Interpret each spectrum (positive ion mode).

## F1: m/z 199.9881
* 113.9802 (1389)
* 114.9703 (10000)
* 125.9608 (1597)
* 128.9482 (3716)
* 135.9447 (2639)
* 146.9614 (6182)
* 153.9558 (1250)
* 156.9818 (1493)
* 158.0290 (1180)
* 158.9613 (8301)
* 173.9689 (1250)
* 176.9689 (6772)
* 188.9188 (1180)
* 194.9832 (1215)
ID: Reads as inorganic or metal-containing ion. tR 11.1 min.

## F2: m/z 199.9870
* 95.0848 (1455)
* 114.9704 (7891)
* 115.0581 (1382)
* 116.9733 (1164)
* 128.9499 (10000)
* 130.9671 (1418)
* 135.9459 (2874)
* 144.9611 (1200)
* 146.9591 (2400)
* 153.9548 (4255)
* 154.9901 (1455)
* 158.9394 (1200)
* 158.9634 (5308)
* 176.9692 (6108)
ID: Reads as inorganic or metal-containing ion. tR 11.1 min.

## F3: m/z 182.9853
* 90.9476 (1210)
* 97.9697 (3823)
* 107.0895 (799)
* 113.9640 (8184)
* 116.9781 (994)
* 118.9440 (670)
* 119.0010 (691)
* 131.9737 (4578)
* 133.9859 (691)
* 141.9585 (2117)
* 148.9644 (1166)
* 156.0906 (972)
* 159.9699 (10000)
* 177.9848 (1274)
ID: Reads as inorganic or metal-containing ion. tR 11.1 min.

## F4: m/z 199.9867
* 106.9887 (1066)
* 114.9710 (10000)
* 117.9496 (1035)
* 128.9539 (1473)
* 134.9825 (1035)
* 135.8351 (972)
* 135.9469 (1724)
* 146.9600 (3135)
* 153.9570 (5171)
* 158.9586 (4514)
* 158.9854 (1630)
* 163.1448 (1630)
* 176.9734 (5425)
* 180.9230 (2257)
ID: Reads as inorganic or metal-containing ion. tR 11.2 min.

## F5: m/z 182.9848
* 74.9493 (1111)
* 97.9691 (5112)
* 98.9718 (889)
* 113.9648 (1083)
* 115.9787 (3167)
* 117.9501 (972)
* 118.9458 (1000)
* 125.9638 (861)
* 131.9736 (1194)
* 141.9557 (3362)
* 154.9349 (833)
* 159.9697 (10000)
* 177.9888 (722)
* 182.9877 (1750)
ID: Reads as inorganic or metal-containing ion. tR 11.2 min.

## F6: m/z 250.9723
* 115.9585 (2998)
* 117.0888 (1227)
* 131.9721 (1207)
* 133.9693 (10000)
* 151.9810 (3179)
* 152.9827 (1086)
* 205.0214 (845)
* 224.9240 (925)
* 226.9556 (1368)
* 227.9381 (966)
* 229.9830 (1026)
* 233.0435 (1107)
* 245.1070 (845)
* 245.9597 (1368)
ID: Reads as inorganic or metal-containing ion. tR 11.2 min.

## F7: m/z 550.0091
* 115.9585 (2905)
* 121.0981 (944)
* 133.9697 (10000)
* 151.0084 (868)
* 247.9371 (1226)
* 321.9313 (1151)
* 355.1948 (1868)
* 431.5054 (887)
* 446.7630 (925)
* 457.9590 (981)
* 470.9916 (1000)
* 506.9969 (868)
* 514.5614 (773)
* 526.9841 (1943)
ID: Reads as inorganic or metal-containing ion. tR 11.2 min.

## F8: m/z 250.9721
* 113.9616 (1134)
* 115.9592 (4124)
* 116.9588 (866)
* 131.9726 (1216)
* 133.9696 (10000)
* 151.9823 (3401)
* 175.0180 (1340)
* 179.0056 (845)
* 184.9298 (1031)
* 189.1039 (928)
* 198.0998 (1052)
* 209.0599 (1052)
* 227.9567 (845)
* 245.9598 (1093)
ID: Reads as inorganic or metal-containing ion. tR 11.3 min.

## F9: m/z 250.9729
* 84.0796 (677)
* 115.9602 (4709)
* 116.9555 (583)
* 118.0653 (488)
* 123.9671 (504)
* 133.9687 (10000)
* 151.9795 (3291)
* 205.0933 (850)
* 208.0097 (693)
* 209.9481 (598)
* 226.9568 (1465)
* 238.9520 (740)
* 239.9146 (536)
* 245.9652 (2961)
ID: Reads as inorganic or metal-containing ion. tR 11.3 min.

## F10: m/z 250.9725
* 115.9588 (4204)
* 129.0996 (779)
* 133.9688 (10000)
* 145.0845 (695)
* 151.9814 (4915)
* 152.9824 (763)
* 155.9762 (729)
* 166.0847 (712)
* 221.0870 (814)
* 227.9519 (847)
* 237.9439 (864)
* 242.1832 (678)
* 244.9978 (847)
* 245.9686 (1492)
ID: Reads as inorganic or metal-containing ion. A better scan would help confirm this. tR 11.3 min.

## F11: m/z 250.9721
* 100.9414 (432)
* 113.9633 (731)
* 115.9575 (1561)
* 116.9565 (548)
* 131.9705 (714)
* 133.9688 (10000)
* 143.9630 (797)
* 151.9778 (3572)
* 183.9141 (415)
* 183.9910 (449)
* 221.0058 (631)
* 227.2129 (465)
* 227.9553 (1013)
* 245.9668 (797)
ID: Reads as inorganic or metal-containing ion. tR 11.3 min.

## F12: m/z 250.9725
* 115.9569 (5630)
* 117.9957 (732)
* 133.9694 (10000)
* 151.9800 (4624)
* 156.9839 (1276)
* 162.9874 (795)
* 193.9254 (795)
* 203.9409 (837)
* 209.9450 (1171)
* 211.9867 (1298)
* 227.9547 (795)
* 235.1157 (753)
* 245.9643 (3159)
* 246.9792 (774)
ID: Reads as inorganic or metal-containing ion. tR 11.3 min.

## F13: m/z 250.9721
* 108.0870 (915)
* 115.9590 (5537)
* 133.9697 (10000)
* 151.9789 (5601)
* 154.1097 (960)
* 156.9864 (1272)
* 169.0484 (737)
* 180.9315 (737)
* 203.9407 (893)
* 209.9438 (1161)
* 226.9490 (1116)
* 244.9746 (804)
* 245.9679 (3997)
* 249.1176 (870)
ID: Reads as inorganic or metal-containing ion. tR 11.3 min.

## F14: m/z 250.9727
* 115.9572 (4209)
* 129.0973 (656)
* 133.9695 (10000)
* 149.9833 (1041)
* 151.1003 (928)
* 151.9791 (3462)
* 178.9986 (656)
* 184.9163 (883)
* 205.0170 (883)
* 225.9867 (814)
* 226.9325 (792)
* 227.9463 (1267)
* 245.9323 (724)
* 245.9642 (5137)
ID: Reads as inorganic or metal-containing ion. tR 11.3 min.

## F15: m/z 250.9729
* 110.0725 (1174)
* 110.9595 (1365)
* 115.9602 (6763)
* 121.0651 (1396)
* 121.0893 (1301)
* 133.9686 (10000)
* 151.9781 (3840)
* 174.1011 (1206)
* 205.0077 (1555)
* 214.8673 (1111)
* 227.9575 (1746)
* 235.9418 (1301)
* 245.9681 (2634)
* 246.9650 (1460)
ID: Reads as inorganic or metal-containing ion. tR 11.3 min.

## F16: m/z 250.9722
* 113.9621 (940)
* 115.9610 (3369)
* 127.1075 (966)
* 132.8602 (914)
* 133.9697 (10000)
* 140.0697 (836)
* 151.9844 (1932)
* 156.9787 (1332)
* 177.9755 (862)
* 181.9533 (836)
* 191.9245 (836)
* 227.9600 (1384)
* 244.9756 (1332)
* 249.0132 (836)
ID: Reads as inorganic or metal-containing ion. tR 11.4 min.

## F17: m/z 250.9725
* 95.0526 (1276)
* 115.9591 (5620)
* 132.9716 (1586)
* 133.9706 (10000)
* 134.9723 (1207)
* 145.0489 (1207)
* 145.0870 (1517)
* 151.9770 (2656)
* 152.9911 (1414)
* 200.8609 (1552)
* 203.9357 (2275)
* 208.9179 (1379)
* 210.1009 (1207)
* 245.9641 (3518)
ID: Reads as inorganic or metal-containing ion. tR 11.4 min.

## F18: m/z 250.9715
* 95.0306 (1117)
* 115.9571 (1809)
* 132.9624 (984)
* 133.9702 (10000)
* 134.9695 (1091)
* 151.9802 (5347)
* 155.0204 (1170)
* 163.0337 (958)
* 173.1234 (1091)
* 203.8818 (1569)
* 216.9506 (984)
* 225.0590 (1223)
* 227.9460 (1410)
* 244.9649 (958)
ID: Reads as inorganic or metal-containing ion. A better scan would help confirm this. tR 11.4 min.

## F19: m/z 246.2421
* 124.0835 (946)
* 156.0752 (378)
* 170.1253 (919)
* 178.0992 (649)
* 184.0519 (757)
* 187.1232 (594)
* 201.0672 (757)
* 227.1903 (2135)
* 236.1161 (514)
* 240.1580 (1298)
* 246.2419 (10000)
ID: Tentative composition C14H32NO2+. A better scan would help confirm this. tR 11.5 min.

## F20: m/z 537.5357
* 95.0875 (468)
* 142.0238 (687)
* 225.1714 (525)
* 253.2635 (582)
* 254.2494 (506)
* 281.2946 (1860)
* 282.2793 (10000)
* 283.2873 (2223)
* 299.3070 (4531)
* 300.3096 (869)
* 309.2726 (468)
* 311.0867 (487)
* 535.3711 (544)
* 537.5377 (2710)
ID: Tentative composition C34H69N2O2+. A better scan would help confirm this. tR 11.8 min.

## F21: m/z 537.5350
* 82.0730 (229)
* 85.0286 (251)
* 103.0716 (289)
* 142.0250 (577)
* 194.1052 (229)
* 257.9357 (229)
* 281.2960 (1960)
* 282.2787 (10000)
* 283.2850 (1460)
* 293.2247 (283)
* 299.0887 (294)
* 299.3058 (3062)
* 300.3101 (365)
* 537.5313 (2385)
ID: Likely formula C34H68N2O2 ([M+H]+, ion C34H69N2O2+). A better scan would help confirm this. tR 11.8 min.
Chance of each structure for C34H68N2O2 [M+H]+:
  N-[2-(hexadecanoylamino)ethyl]hexadecanamide, CCCCCCCCCCCCCCCC(=O)NCCNC(=O)CCCCCCCCCCCCCCC 0.22
  2-hexyl-N-[2-(2-hexyldecanoylamino)ethyl]decanamide, CCCCCCCCC(CCCCCC)C(=O)NCCNC(=O)C(CCCCCC)CCCCCCCC 0.05
  none of these 0.73
Peak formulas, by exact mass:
  m/z 537.5313 C34H69N2O2+ precursor
  m/z 282.2787 C18H36NO+

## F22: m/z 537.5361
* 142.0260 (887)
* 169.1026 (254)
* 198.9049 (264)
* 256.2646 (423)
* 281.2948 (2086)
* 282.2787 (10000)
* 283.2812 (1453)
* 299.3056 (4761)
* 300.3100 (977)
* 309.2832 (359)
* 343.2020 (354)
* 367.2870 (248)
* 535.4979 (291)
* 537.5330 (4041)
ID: Tentative composition C34H69N2O2+. A better scan would help confirm this. tR 11.8 min.
Chance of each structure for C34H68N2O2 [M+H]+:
  N-[2-(hexadecanoylamino)ethyl]hexadecanamide, CCCCCCCCCCCCCCCC(=O)NCCNC(=O)CCCCCCCCCCCCCCC 0.24
  2-hexyl-N-[2-(2-hexyldecanoylamino)ethyl]decanamide, CCCCCCCCC(CCCCCC)C(=O)NCCNC(=O)C(CCCCCC)CCCCCCCC 0.03
  none of these 0.73
Peak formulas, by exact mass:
  m/z 537.5330 C34H69N2O2+ precursor
  m/z 299.3056 C18H39N2O+
  m/z 282.2787 C18H36NO+
  m/z 281.2948 C18H37N2+

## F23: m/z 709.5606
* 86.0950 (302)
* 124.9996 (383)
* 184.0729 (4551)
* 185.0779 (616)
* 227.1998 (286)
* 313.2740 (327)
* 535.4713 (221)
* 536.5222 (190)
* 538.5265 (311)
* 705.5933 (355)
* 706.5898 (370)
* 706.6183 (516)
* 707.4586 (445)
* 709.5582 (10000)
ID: A weak lead: SM 36:3;O2, C41H79N2O6P, [M+H-H2O]+. A better scan would help confirm this. tR 11.8 min.
Peak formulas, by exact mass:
  m/z 709.5582 C41H78N2O5P+ precursor
  m/z 227.1998 C14H27O2+
  m/z 184.0729 C5H15NO4P+
  m/z 124.9996 C2H6O4P+

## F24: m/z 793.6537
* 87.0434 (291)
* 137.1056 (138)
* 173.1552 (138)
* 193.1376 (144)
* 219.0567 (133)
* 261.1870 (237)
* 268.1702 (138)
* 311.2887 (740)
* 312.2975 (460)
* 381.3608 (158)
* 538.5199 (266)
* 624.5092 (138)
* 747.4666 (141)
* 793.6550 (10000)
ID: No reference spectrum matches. No formula scored well. Small ions: 87.0434 C4H7O2+. tR 11.9 min.

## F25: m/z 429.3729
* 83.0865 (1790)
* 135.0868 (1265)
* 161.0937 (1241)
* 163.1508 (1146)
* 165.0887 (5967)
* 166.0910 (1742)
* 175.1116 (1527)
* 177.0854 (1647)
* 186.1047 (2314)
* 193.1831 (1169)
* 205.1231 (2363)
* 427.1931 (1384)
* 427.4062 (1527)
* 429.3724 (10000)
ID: Ion formula C29H49O2+; adduct and structure open. A better scan would help confirm this. tR 11.9 min.

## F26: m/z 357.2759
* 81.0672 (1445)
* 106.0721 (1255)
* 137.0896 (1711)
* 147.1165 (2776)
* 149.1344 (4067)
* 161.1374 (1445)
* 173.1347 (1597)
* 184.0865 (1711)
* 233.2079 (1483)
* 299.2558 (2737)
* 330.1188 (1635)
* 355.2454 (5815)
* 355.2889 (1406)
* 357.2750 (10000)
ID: Ion formula C22H38NaO2+; adduct and structure open. This ion alone may not settle the call. Much of the strong signal is not assigned to this ion. tR 11.9 min.

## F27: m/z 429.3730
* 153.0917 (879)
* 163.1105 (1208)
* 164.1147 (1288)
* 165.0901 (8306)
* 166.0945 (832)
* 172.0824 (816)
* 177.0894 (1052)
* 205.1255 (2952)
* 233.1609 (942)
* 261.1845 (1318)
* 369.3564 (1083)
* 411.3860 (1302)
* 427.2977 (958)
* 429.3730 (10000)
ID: Tentative composition C29H49O2+. tR 11.9 min.
Peak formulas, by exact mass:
  m/z 429.3730 C29H49O2+ precursor
  m/z 261.1845 C17H25O2+
  m/z 177.0894 C11H13O2+
  m/z 165.0901 C10H13O2+
  m/z 163.1105 C11H15O+

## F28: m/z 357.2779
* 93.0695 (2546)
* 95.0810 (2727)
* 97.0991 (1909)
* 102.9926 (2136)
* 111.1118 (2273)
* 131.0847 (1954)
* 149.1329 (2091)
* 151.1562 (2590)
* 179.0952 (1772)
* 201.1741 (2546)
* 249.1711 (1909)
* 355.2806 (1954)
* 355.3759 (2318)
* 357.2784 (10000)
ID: Ion formula C24H37O2+; adduct and structure open. A better scan would help confirm this. Much of the strong signal is not assigned to this ion. tR 11.9 min.

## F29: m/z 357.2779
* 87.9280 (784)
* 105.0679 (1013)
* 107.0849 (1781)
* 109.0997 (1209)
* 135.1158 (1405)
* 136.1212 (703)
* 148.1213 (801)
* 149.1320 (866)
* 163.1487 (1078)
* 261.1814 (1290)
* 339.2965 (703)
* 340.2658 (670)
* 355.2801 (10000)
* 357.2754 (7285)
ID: Ion formula C24H37O2+; adduct and structure open. A better scan would help confirm this. tR 12.0 min.

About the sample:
Species: Homo sapiens
Mass spectrometer: maXis
Preparation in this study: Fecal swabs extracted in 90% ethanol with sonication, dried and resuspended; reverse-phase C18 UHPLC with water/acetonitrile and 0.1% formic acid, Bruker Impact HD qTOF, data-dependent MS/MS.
Extract: 90% ethanol
Material: feces (swab extract)
Project: AMG 500 09202016
